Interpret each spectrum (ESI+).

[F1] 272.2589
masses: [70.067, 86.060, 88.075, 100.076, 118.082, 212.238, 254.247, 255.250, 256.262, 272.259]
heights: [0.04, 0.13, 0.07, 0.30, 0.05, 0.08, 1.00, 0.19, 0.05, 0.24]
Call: Ion formula C16H34NO2+; adduct and structure open. This ion alone may not settle the call. It comes off at 5.9 min.

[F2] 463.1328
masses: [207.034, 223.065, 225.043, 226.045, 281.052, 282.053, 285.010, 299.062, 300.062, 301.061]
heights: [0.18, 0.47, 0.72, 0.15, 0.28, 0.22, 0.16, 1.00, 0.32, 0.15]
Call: No formula scored well. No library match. It comes off at 8.3 min.

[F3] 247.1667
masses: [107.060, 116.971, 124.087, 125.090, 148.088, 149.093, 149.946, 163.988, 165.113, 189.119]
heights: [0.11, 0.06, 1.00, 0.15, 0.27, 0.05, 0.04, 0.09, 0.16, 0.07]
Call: Best ion formula, uncertain: C12H19N6+. This scan alone may not settle the call. It comes off at 9.1 min.
Assigned peaks: 165.113 C8H13N4+ (C4H6N2 lost) | 148.088 C8H10N3+ (C4H9N3 lost) | 124.087 C6H10N3+ | 107.060 C6H7N2+

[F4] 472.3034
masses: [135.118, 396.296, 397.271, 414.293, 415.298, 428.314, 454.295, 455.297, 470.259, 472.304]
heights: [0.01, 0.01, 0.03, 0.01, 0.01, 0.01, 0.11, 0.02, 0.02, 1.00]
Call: Tentatively glycodeoxycholic acid, CC(CCC(=O)NCC(=O)O)C1CCC2C3CCC4CC(O)CCC4(C)C3CC(O)C12C or a related isomer (C26H43NO5, [M+Na]+). It comes off at 5.9 min.
Chance of each structure for C26H43NO5 [M+Na]+: glycodeoxycholic acid, CC(CCC(=O)NCC(=O)O)C1CCC2C3CCC4CC(O)CCC4(C)C3CC(O)C12C 0.34 | Glycoursodeoxycholic acid, CC(CCC(=O)NCC(=O)O)C1CCC2C3C(O)CC4CC(O)CCC4(C)C3CCC12C 0.03 | none of these 0.63
Assigned peaks: 472.304 precursor | 454.295 C26H41NNaO4+ (H2O lost) | 428.314 C25H43NNaO3+ (CO2 lost) | 397.271 C24H38NaO3+ (C2H5NO2 lost) | 135.118 C10H15+

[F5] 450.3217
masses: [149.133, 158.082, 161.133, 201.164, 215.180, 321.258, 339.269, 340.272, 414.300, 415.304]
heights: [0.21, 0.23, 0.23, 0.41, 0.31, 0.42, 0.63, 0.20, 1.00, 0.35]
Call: [M+H]+ of C26H43NO5, probably Glycoursodeoxycholic acid, CC(CCC(=O)NCC(=O)O)C1CCC2C3C(O)CC4CC(O)CCC4(C)C3CCC12C. It comes off at 5.9 min.
Chance of each structure for C26H43NO5 [M+H]+: Glycoursodeoxycholic acid, CC(CCC(=O)NCC(=O)O)C1CCC2C3C(O)CC4CC(O)CCC4(C)C3CCC12C 0.84 | glycodeoxycholic acid, CC(CCC(=O)NCC(=O)O)C1CCC2C3CCC4CC(O)CCC4(C)C3CC(O)C12C 0.03 | none of these 0.13
Assigned peaks: 414.300 C26H40NO3+ (2 H2O lost) | 339.269 C24H35O+ | 321.258 C24H33+ | 215.180 C16H23+ | 201.164 C15H21+ | 161.133 C12H17+ | 158.082 C7H12NO3+ | 149.133 C11H17+

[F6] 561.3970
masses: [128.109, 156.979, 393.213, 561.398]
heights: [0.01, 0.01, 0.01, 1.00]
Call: Best ion formula, uncertain: C28H58NaO9+. It comes off at 7.7 min.

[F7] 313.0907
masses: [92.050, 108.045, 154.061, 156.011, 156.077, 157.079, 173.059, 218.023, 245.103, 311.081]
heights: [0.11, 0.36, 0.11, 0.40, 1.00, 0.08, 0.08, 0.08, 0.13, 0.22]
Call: By mass alone: 156.077 C6H10N3O2+, 154.061 C6H8N3O2+, 108.045 C6H6NO+, 92.050 C6H6N+. No formula scored well. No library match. It comes off at 4.4 min.

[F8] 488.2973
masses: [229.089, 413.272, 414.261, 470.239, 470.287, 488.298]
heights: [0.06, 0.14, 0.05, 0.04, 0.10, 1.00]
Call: Best ion formula, uncertain: C26H43NNaO6+. It comes off at 5.3 min.

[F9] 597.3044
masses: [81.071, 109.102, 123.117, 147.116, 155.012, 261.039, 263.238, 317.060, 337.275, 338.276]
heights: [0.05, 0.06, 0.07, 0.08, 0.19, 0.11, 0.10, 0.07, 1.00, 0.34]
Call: A weak lead: LPI 18:2, C27H49O12P, [M+H]+. It comes off at 6.7 min.
Assigned peaks: 337.275 C21H37O3+ | 263.238 C18H31O+ | 123.117 C9H15+ | 109.102 C8H13+ | 81.071 C6H9+

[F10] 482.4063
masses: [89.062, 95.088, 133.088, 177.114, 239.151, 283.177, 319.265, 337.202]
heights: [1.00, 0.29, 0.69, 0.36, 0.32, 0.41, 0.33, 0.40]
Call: Ion formula C25H56NO7+; adduct and structure open. This scan alone may not settle the call. It comes off at 8.1 min.

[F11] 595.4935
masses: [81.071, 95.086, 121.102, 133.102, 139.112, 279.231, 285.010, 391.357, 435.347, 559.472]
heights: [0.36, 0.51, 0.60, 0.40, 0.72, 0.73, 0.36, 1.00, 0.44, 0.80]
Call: Best ion formula, uncertain: C36H67O6+. It comes off at 9.5 min.
Chance of each structure for C36H66O6 [M+H]+: 13,24-dioxohexatriacontanedioic acid, O=C(O)CCCCCCCCCCCC(=O)CCCCCCCCCCC(=O)CCCCCCCCCCCC(=O)O 0.04 | CCCCCCC(O)CC=CCCCCCCC(C(=O)O)C(=CCCCCCCCCO)CCCCCCCC(=O)O 0.03 | none of these 0.93
Assigned peaks: 559.472 C36H63O4+ (2 H2O lost) | 435.347 C27H47O4+ | 391.357 C26H47O2+ | 279.231 C18H31O2+ | 139.112 C9H15O+ | 133.102 C10H13+ | 121.102 C9H13+ | 95.086 C7H11+ | 81.071 C6H9+

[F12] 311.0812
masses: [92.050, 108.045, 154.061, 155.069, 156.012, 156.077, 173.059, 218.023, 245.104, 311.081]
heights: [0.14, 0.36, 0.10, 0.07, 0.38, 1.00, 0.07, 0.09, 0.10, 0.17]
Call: [M+H]+ of C12H14N4O4S, probably Sulfadimethoxine, COc1cc(NS(=O)(=O)c2ccc(N)cc2)nc(OC)n1. It comes off at 4.4 min.
Chance of each structure for C12H14N4O4S [M+H]+: Sulfadimethoxine, COc1cc(NS(=O)(=O)c2ccc(N)cc2)nc(OC)n1 0.79 | sulphamoprine, COc1cc(OC)nc(NS(=O)(=O)c2ccc(N)cc2)n1 0.09 | Sulfadoxine, COc1ncnc(NS(=O)(=O)c2ccc(N)cc2)c1OC 0.05 | none of these 0.07
Assigned peaks: 311.081 precursor | 245.104 C12H13N4O2+ (H2O2S lost) | 218.023 C6H8N3O4S+ (C6H7N lost) | 156.077 C6H10N3O2+ | 156.012 C6H6NO2S+ | 154.061 C6H8N3O2+ | 108.045 C6H6NO+ | 92.050 C6H6N+

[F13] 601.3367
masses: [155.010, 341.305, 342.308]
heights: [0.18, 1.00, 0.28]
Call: Probably LPI 18:0, C27H53O12P, as [M+H]+. It comes off at 7.5 min.
Assigned peaks: 341.305 C21H41O3+ | 155.010 C3H8O5P+

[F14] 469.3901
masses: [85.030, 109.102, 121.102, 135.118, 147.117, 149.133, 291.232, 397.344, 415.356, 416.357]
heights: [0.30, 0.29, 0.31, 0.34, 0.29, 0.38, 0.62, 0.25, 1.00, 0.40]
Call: Best ion formula, uncertain: C28H53O5+. This scan alone may not settle the call. It comes off at 8.9 min.
Assigned peaks: 415.356 C28H47O2+ (3 H2O lost) | 149.133 C11H17+ | 147.117 C11H15+ | 135.118 C10H15+ | 121.102 C9H13+ | 109.102 C8H13+

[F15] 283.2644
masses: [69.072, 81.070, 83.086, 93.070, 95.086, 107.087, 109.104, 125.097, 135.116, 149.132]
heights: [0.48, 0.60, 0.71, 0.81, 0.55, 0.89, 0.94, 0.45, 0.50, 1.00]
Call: Best ion formula, uncertain: C18H35O2+. This scan alone may not settle the call. It comes off at 9.0 min.

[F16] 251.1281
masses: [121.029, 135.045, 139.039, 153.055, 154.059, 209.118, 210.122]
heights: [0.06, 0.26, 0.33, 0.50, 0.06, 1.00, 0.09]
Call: C14H19O4+; most likely C14H18O4 as [M+H]+. No structure assigned. It comes off at 6.0 min.
Assigned peaks: 209.118 C12H17O3+ (C2H2O lost) | 153.055 C8H9O3+ (C6H10O lost) | 139.039 C7H7O3+ | 135.045 C8H7O2+ | 121.029 C7H5O2+

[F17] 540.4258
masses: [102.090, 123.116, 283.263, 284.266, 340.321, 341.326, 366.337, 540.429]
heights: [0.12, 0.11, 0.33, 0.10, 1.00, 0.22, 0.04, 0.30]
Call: C31H58NO6+; most likely C31H57NO6 as [M+H]+. No structure assigned. It comes off at 7.8 min.
Chance of each structure for C31H57NO6 [M+H]+: CCCCCCCCCCCCCCCC(=O)OCCN1C(C)(C)CC(OC(=O)CCC(=O)O)CC1(C)C (in silico) 0.23 | none of these 0.77
Assigned peaks: 540.429 precursor | 366.337 C23H44NO2+ | 340.321 C21H42NO2+ | 283.263 C18H35O2+

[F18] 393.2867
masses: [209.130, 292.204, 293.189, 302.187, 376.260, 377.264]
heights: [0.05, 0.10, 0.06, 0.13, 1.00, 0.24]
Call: Tentatively CC(C)(C)C(=O)Nc1cc(NC(=O)C(C)(C)C)cc(NC(=O)C(C)(C)C)c1 (C21H33N3O3, [M+NH4]+). It comes off at 6.1 min.
Chance of each structure for C21H33N3O3 [M+NH4]+: CC(C)(C)C(=O)Nc1cc(NC(=O)C(C)(C)C)cc(NC(=O)C(C)(C)C)c1 0.67 | N-[3,5-bis(2-methylbutanoylamino)phenyl]-2-methylbutanamide, CCC(C)C(=O)Nc1cc(NC(=O)C(C)CC)cc(NC(=O)C(C)CC)c1 0.05 | none of these 0.28
Assigned peaks: 376.260 C21H34N3O3+ (NH3 lost) | 302.187 C19H26O3+• | 292.204 C16H26N3O2+

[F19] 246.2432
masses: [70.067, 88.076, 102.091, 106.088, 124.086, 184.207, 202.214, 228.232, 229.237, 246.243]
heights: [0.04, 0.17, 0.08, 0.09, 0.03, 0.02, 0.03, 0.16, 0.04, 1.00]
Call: Ion formula C14H32NO2+; adduct and structure open. This scan alone may not settle the call. It comes off at 5.1 min.
Assigned peaks: 246.243 precursor | 228.232 C14H30NO+ (H2O lost) | 184.207 C12H26N+ (C2H6O2 lost)

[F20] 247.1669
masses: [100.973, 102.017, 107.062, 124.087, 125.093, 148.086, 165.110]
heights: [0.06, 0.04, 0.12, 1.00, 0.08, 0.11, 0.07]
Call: Best ion formula, uncertain: C12H19N6+. The call may need more than this one scan. It comes off at 8.6 min.
Assigned peaks: 124.087 C6H10N3+

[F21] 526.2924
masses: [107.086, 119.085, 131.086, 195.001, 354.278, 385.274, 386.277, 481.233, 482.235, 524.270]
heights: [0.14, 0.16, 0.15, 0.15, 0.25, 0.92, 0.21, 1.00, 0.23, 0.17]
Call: Best ion formula, uncertain: C27H45NO7P+. It comes off at 6.8 min.

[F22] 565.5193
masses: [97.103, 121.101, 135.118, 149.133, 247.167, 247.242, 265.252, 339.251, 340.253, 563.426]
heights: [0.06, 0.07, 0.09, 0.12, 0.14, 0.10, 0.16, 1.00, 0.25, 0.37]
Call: Best ion formula, uncertain: C36H69O4+. It comes off at 9.0 min.

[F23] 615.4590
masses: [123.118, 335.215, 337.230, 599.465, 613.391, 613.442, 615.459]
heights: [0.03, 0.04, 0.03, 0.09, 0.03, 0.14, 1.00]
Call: Ion formula C36H64NaO6+; adduct and structure open. This scan alone may not settle the call. It comes off at 9.2 min.

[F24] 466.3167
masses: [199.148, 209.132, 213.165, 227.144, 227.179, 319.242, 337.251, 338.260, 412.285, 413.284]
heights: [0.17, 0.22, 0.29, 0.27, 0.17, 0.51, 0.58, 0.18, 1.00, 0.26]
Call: [M+H]+ of C26H43NO6, probably glycocholic acid, CC(CCC(=O)NCC(=O)O)C1CCC2C3C(O)CC4CC(O)CCC4(C)C3CC(O)C12C. It comes off at 5.3 min.
Chance of each structure for C26H43NO6 [M+H]+: glycocholic acid, CC(CCC(=O)NCC(=O)O)C1CCC2C3C(O)CC4CC(O)CCC4(C)C3CC(O)C12C 0.88 | none of these 0.12
Assigned peaks: 412.285 C26H38NO3+ (3 H2O lost) | 338.260 C24H34O+• | 319.242 C24H31+ | 227.179 C17H23+ | 227.144 C16H19O+ | 213.165 C16H21+ | 209.132 C16H17+ | 199.148 C15H19+

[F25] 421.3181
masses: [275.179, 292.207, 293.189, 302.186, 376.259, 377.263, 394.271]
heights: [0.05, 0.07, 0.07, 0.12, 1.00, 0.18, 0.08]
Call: Losses from the precursor: C2H7N to 376.259. Candidate ion formulas, none certain: C23H41N4O3+ (score 0.19, explains 46%). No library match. It comes off at 6.2 min.

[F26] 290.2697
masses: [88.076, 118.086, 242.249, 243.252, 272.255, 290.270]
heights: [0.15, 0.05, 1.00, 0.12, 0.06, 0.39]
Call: C16H36NO3+; most likely C16H35NO3 as [M+H]+. No structure assigned. It comes off at 5.8 min.
Chance of each structure for C16H35NO3 [M+H]+: N,N-bis(2-hydroxyethyl)dodecan-1-amine oxide, CCCCCCCCCCCC[N+]([O-])(CCO)CCO 0.46 | none of these 0.54
Assigned peaks: 290.270 precursor | 242.249 C15H32NO+ (CH4O2 lost) | 118.086 C5H12NO2+ | 88.076 C4H10NO+

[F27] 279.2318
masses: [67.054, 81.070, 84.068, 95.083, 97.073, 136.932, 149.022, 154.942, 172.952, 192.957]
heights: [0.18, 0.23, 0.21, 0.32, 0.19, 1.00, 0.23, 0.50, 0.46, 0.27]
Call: Reads as inorganic or metal-containing ion. It comes off at 7.1 min.

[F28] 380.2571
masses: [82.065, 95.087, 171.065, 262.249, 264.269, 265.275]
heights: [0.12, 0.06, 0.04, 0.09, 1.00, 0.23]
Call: Ion formula C18H39NO5P+; adduct and structure open. This scan alone may not settle the call. Much of the strong signal is not assigned to this ion. It comes off at 6.4 min.

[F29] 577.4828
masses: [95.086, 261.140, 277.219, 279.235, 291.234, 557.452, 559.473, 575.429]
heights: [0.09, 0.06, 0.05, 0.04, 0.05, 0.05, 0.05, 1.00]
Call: Ion formula C36H65O5+; adduct and structure open. This scan alone may not settle the call. Much of the strong signal is not assigned to this ion. It comes off at 9.6 min.

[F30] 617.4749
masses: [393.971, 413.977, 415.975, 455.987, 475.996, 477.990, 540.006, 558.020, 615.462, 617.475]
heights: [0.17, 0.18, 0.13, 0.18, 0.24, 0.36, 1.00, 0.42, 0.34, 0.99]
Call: Best ion formula, uncertain: C36H66NaO6+. This scan alone may not settle the call. Much of the strong signal is not assigned to this ion. It comes off at 9.5 min.

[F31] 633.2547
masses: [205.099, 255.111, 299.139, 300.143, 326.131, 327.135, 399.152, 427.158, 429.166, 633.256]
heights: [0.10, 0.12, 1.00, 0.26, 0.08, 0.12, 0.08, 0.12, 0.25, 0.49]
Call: Best ion formula, uncertain: C33H37N4O9+. It comes off at 5.8 min.
Assigned peaks: 633.256 precursor | 429.166 C22H25N2O7+ | 427.158 C30H21NO2+• | 399.152 C16H23N4O8+ | 327.135 C18H19N2O4+ | 299.139 C17H19N2O3+ | 255.111 C12H17NO5+•

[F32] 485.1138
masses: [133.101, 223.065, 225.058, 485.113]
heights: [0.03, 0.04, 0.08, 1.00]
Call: Best ion formula, uncertain: C23H21F3N2NaO3S+. This ion alone may not settle the call. It comes off at 8.3 min.
Assigned peaks: 485.113 precursor | 225.058 C11H13O3S+ | 133.101 C10H13+

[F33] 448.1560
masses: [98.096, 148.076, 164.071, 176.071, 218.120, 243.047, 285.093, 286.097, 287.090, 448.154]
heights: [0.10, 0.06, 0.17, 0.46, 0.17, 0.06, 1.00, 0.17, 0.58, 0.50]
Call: [M+H]+ of C23H27Cl2N3O2, probably Aripiprazole, O=C1CCc2ccc(OCCCCN3CCN(c4cccc(Cl)c4Cl)CC3)cc2N1. It comes off at 5.2 min.
Chance of each structure for C23H27Cl2N3O2 [M+H]+: Aripiprazole, O=C1CCc2ccc(OCCCCN3CCN(c4cccc(Cl)c4Cl)CC3)cc2N1 0.88 | none of these 0.12
Assigned peaks: 448.154 precursor | 285.093 C14H19Cl2N2+ | 243.047 C11H13Cl2N2+ | 176.071 C10H10NO2+ | 164.071 C9H10NO2+ | 148.076 C9H10NO+ | 98.096 C6H12N+

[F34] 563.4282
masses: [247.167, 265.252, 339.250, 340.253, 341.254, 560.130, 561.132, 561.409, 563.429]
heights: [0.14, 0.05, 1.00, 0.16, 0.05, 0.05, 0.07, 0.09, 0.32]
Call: C32H60NaO6+; most likely C32H60O6 as [M+Na]+. No structure assigned. It comes off at 9.0 min.
Assigned peaks: 563.429 precursor | 339.250 C18H36NaO4+ | 265.252 C16H34NaO+ | 247.167 C14H24NaO2+

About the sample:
Sample origin: Homo sapiens
Instrument: maXis
Study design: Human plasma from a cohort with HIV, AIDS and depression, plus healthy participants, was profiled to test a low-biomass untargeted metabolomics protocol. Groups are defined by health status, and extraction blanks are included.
Sample metadata: extract: ethanol-water (9:1); method: C18 reverse phase, positive ESI, Bruker maXis Impact HD; clinical group: HIV infection; material: blood plasma
Project: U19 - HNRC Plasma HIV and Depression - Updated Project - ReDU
